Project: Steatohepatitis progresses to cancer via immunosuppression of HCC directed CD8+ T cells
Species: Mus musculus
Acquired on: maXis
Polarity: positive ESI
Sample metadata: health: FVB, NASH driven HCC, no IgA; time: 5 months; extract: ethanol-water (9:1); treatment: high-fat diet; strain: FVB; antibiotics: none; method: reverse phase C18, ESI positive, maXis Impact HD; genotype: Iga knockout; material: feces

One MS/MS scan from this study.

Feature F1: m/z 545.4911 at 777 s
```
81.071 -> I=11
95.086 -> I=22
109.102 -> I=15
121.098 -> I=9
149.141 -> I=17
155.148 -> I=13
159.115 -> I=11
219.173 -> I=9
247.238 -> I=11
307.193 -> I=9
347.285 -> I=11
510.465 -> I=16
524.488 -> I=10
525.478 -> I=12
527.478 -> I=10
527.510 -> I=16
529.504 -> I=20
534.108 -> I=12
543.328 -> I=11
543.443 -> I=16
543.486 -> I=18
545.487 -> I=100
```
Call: Best ion formula, uncertain: C36H65O3+.
